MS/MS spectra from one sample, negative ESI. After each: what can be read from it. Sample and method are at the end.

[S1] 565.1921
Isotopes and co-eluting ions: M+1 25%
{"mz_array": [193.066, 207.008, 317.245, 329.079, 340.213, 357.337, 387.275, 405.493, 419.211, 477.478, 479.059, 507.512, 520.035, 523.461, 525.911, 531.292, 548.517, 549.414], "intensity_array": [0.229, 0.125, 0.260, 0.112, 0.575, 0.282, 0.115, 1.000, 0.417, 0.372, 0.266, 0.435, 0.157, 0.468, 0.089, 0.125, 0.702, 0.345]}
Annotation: Ion formula probably C27H33O13-. A better scan would help confirm this. Much of the strong signal is not assigned to this ion. RT = 2585 s Collision energy 35.

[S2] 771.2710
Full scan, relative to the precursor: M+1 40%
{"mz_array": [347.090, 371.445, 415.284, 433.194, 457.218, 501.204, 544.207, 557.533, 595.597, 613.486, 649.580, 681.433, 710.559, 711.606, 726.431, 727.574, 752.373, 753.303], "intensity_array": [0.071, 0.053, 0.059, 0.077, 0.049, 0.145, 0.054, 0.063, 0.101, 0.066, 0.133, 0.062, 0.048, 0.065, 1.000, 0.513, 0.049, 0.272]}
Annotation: Ion formula probably C35H47O19-. A better scan would help confirm this. Much of the strong signal is not assigned to this ion. RT = 2607 s Collision energy 35.

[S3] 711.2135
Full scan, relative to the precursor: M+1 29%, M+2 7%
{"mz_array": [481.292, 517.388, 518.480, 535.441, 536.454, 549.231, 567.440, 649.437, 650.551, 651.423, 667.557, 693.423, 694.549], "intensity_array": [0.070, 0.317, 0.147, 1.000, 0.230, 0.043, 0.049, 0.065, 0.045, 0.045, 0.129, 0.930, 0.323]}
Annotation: Ion formula probably C32H39O18-. Much of the strong signal is not assigned to this ion. RT = 2608 s Collision energy 35.

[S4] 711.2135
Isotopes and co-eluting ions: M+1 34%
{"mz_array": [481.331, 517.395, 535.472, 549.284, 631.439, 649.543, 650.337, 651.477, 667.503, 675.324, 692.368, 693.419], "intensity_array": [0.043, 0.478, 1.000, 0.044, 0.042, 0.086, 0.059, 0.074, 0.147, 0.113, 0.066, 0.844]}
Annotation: Ion formula probably C32H39O18-. Much of the strong signal is not assigned to this ion. RT = 2602 s Collision energy 35.

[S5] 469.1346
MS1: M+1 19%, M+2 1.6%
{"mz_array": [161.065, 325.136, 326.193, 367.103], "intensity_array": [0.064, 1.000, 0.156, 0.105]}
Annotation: Ion formula probably C21H25O12-. A better scan would help confirm this. Much of the strong signal is not assigned to this ion. RT = 2574 s Collision energy 35.

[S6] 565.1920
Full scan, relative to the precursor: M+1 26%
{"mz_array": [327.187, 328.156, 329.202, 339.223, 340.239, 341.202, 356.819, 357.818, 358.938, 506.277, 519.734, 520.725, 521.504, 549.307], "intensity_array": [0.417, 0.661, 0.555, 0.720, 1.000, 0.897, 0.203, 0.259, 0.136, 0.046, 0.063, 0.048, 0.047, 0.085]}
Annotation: Ion formula probably C27H33O13-. A better scan would help confirm this. Much of the strong signal is not assigned to this ion. RT = 2577 s Collision energy 35.

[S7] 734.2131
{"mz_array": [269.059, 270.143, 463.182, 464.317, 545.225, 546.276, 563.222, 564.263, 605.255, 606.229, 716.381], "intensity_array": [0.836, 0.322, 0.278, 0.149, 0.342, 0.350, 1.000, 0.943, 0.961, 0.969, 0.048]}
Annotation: Candidate ion formulas, none certain: C34H42NO13P2- 0.09. RT = 2593 s Collision energy 35.

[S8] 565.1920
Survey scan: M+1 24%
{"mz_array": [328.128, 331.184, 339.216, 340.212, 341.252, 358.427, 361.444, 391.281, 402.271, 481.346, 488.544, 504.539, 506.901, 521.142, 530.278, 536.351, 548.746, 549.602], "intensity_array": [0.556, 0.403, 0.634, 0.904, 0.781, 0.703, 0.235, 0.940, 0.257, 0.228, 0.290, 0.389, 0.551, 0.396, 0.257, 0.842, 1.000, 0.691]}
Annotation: Ion formula probably C27H33O13-. A better scan would help confirm this. Much of the strong signal is not assigned to this ion. RT = 2578 s Collision energy 35.

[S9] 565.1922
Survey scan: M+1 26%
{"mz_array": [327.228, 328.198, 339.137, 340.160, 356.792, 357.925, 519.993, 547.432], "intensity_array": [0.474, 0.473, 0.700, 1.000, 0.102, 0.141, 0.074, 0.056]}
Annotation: Composition C27H33O13-; not identified further. A better scan would help confirm this. RT = 2572 s Collision energy 35.

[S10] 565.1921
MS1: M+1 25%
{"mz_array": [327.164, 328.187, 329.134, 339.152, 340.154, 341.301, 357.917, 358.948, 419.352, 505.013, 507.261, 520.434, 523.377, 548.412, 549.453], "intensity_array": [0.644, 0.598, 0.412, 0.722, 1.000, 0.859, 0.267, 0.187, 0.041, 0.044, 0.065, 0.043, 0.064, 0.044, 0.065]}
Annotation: Composition C27H33O13-; not identified further. A better scan would help confirm this. RT = 2575 s Collision energy 35.

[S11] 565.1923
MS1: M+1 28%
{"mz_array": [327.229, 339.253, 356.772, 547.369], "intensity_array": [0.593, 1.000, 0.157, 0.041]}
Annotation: Composition C27H33O13-; not identified further. A better scan would help confirm this. Much of the strong signal is not assigned to this ion. RT = 2565 s Collision energy 35.

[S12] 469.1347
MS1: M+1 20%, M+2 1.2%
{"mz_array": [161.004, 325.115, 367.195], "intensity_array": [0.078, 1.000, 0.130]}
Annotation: Ion formula probably C21H25O12-. A better scan would help confirm this. RT = 2565 s Collision energy 35.

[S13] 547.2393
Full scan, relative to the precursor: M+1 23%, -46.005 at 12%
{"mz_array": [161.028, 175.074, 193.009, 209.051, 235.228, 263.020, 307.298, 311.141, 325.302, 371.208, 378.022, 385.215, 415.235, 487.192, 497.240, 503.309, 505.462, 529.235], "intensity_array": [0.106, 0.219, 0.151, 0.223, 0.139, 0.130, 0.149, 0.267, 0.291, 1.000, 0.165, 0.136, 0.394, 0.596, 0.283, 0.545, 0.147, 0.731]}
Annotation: Ion formula probably C25H39O13-. A better scan would help confirm this. RT = 2606 s Collision energy 35.

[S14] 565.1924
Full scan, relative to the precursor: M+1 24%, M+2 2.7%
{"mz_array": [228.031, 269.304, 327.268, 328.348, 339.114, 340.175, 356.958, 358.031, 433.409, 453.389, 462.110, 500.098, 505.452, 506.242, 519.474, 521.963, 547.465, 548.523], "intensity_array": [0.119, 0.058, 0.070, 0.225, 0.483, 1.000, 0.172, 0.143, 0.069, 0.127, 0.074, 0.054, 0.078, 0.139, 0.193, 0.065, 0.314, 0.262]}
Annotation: Composition C27H33O13-; not identified further. A better scan would help confirm this. RT = 2568 s Collision energy 35.

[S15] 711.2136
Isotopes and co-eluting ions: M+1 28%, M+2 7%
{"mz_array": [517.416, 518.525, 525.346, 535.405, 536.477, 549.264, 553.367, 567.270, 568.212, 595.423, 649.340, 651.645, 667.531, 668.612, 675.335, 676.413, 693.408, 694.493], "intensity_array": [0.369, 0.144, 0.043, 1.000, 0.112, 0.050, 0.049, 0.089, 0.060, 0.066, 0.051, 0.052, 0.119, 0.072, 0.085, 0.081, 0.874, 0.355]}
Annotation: Ion formula probably C32H39O18-. Much of the strong signal is not assigned to this ion. RT = 2611 s Collision energy 35.

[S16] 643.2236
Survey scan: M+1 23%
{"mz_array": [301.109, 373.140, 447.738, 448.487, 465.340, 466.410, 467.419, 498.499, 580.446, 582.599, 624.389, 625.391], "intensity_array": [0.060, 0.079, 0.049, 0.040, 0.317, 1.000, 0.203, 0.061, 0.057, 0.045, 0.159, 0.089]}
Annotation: Ion formula probably C29H39O16-. Much of the strong signal is not assigned to this ion. RT = 2584 s Collision energy 35.

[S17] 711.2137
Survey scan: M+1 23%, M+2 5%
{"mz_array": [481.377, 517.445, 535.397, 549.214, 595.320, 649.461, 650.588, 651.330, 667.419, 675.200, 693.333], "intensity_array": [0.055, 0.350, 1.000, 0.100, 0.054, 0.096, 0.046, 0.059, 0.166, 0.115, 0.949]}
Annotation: Ion formula probably C32H39O18-. A better scan would help confirm this. Much of the strong signal is not assigned to this ion. RT = 2600 s Collision energy 35.

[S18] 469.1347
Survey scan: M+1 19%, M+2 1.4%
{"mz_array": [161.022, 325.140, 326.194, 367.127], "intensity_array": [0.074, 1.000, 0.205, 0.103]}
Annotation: Ion formula probably C21H25O12-. A better scan would help confirm this. Much of the strong signal is not assigned to this ion. RT = 2576 s Collision energy 35.

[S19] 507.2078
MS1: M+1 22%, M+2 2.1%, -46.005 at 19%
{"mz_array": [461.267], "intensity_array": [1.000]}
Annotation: Ion formula probably C22H35O13-. Much of the strong signal is not assigned to this ion. RT = 2566 s Collision energy 35.

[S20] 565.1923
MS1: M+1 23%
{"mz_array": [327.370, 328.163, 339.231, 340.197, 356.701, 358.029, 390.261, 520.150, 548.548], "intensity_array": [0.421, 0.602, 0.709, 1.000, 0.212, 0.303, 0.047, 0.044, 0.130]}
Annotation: Composition C27H33O13-; not identified further. A better scan would help confirm this. Much of the strong signal is not assigned to this ion. RT = 2570 s Collision energy 35.

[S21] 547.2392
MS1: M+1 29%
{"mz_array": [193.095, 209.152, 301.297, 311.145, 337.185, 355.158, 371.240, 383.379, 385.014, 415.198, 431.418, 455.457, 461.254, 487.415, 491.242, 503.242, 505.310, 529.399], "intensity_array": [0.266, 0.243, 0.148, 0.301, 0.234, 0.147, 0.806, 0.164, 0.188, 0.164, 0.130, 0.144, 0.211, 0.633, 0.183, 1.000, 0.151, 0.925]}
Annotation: Ion formula probably C25H39O13-. A better scan would help confirm this. Much of the strong signal is not assigned to this ion. RT = 2608 s Collision energy 35.

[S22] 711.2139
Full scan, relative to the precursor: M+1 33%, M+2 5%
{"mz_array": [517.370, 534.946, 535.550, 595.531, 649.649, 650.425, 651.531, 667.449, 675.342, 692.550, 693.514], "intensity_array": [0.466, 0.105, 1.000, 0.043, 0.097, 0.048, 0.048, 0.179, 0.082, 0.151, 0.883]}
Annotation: Ion formula probably C32H39O18-. Much of the strong signal is not assigned to this ion. RT = 2604 s Collision energy 35.

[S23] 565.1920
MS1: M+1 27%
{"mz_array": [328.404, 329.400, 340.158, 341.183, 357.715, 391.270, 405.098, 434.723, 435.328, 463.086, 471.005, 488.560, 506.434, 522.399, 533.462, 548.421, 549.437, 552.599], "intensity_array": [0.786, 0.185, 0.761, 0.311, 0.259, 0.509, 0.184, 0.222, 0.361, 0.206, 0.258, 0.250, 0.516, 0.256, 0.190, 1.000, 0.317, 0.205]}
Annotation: Ion formula probably C27H33O13-. Much of the strong signal is not assigned to this ion. RT = 2580 s Collision energy 35.

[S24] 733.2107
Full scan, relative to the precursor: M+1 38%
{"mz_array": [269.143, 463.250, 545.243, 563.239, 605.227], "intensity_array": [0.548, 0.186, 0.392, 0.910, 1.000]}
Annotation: Candidate ion formulas, none certain: C34H41N2O12S2- 0.09. RT = 2586 s Collision energy 35.

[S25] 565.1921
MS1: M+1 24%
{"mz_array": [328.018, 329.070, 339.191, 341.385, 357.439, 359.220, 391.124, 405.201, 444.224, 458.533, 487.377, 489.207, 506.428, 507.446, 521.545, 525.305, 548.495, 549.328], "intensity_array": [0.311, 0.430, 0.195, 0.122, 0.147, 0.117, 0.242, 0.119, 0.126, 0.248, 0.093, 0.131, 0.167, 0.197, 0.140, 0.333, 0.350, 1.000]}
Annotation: Ion formula probably C27H33O13-. A better scan would help confirm this. Much of the strong signal is not assigned to this ion. RT = 2582 s Collision energy 35.

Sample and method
Listed for the study as a whole: Petroselinum crispum, blank sample
Acquired on: LTQ-FT (Thermo Fisher Scientific)
Run details: cultivar: Paramount; tissue: shoot; organism: Petroselinum crispum
Dataset: LC-MS analysis of parsley
